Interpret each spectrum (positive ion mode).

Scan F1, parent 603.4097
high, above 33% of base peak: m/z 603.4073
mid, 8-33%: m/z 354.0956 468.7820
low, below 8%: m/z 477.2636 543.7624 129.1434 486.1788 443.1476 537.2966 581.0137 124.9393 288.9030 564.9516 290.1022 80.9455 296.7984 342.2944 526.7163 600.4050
Best ion formula, uncertain: C30H60NaO10+. This ion alone may not settle the call. Observed at 6.0 min.

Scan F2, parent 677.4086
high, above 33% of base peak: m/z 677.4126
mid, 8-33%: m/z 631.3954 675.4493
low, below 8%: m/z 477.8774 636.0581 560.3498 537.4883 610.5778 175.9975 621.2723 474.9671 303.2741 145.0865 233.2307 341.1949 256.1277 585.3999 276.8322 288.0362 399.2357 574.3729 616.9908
Best ion formula, uncertain: C34H61O13+. This scan alone may not settle the call. Observed at 6.2 min.

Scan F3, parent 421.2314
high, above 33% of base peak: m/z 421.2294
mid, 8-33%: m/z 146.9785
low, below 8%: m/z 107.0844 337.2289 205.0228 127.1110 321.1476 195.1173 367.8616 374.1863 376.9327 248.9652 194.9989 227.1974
Best ion formula, uncertain: C18H39NaO7P+. Observed at 6.1 min.

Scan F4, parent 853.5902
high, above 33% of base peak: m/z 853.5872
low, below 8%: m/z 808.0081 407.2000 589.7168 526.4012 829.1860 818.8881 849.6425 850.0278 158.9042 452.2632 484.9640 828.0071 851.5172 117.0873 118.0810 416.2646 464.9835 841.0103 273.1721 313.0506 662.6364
Best ion formula, uncertain: C42H86NaO15+. This ion alone may not settle the call. Observed at 6.1 min.

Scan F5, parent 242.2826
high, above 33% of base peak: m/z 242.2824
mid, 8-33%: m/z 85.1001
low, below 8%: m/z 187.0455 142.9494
Best ion formula, uncertain: C16H36N+. (p = 0.62). Observed at 5.4 min.
Peak assignments: 242.2824: precursor; 85.1001: C6H13+

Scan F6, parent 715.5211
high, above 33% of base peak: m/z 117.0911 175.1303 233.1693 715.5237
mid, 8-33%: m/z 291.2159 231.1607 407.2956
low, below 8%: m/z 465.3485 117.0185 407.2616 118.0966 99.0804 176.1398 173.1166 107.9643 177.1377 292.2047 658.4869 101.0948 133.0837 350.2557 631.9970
Ion formula C36H75O13+; adduct and structure open. This scan alone may not settle the call. Observed at 5.6 min.

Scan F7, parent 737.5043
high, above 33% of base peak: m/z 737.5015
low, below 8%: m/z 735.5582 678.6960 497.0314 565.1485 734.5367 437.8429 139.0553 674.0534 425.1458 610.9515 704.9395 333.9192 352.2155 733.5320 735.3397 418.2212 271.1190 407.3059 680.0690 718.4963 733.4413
Ion formula C36H74NaO13+; adduct and structure open. This ion alone may not settle the call. Observed at 5.5 min.

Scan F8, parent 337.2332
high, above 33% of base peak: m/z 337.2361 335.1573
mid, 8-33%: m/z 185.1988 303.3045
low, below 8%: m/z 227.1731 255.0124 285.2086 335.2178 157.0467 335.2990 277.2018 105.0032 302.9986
Best ion formula, uncertain: C18H34NaO4+. This ion alone may not settle the call. Observed at 5.5 min.

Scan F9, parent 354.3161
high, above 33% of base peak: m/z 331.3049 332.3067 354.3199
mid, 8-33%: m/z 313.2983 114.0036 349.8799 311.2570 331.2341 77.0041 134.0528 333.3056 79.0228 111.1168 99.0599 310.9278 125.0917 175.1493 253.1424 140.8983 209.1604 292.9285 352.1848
Low-mass fragments fit 111.1168 C8H15+. Formula: undetermined. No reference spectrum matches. Observed at 6.6 min.

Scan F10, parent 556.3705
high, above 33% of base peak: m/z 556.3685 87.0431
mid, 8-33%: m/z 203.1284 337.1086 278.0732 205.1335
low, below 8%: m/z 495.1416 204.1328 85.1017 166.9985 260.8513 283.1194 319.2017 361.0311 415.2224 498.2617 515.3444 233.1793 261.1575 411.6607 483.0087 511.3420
Ion formula C26H54NO11+; adduct and structure open. This scan alone may not settle the call. Observed at 5.6 min.

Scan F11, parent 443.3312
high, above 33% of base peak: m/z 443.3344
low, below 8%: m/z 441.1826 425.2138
Best ion formula, uncertain: C23H48NaO6+. This ion alone may not settle the call. Observed at 6.6 min.

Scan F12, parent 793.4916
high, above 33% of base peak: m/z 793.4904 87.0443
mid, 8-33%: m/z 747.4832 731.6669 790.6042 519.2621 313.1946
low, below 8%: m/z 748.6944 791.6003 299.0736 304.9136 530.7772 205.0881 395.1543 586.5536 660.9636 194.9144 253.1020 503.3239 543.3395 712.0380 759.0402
Ion formula C38H74NaO15+; adduct and structure open. This ion alone may not settle the call. Observed at 6.7 min.

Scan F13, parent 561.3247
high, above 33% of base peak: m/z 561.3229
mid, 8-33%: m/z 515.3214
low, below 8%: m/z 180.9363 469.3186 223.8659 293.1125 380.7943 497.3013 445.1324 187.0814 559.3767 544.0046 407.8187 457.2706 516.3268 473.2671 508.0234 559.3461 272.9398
Ion formula C26H50NaO11+; adduct and structure open. This scan alone may not settle the call. Observed at 5.7 min.

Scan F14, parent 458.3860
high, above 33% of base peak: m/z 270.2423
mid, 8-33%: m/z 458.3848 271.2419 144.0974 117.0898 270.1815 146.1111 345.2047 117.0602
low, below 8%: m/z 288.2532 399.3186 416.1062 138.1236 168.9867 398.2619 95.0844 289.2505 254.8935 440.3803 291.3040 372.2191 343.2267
Likely formula C26H51NO5 ([M+H]+, ion C26H52NO5+). This scan alone may not settle the call. (p = 0.78). Observed at 6.8 min.
Candidates for C26H51NO5 [M+H]+, with the chance of each: CCCCCCCC(O)CC(=O)OC(CCCCCCC)CC(=O)NC(CO)CC(C)C (in silico) (0.11); not listed (0.89)
Peak assignments: 458.3848: precursor; 291.3040: C21H39+; 288.2532: C16H34NO3+; 270.2423: C16H32NO2+; 117.0898: C6H13O2+; 95.0844: C7H11+

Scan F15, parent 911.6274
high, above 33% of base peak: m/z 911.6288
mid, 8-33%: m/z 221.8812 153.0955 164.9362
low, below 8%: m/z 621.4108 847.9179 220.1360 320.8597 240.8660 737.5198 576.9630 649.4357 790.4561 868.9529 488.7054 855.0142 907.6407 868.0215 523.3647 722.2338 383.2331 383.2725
Best ion formula, uncertain: C45H92NaO16+. This ion alone may not settle the call. Observed at 6.3 min.

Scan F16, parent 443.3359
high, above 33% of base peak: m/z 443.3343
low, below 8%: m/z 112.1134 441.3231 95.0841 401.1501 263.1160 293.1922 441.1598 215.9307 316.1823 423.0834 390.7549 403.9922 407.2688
Best ion formula, uncertain: C23H48NaO6+. This ion alone may not settle the call. Observed at 6.6 min.

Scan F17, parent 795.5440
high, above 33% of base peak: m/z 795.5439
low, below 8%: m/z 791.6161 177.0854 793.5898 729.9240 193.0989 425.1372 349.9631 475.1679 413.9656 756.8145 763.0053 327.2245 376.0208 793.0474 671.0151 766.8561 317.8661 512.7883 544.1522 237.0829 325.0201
Best ion formula, uncertain: C39H80NaO14+. This ion alone may not settle the call. Observed at 5.8 min.

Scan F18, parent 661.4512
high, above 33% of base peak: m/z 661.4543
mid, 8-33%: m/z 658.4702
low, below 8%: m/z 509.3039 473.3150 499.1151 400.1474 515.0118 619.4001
Best ion formula, uncertain: C35H65O11+. This scan alone may not settle the call. Observed at 6.2 min.

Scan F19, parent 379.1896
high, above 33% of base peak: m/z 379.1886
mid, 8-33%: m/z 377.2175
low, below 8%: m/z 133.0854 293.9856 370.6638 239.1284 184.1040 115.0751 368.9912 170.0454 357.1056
Best ion formula, uncertain: C22H28NaO4+. This scan alone may not settle the call. Observed at 5.7 min.

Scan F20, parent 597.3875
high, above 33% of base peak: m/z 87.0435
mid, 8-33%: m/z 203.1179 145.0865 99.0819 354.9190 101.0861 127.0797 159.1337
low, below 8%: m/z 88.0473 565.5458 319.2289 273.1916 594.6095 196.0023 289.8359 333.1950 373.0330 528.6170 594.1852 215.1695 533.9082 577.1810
Low-mass fragments fit 145.0865 C7H13O3+, 87.0435 C4H7O2+. Formula: undetermined. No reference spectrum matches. Observed at 5.9 min.

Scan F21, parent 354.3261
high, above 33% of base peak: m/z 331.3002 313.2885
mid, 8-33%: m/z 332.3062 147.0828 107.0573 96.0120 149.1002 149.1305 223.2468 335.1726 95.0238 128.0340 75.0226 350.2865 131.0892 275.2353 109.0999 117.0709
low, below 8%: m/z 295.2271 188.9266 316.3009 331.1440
Low-mass fragments fit 128.0340 C5H6NO3+, 95.0238 C4H3N2O+. Formula: undetermined. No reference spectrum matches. Observed at 6.7 min.

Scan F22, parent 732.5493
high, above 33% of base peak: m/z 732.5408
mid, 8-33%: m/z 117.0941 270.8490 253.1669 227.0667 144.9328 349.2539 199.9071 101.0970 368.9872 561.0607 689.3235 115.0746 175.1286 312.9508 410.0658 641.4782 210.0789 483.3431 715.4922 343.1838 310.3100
Best ion formula, uncertain: C36H78NO13+. This scan alone may not settle the call. Observed at 5.5 min.

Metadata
Acquired on: maXis
Study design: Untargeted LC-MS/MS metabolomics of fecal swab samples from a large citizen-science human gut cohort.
Sample: run type: blank
Project: AmericanGut3K dataset
MassIVE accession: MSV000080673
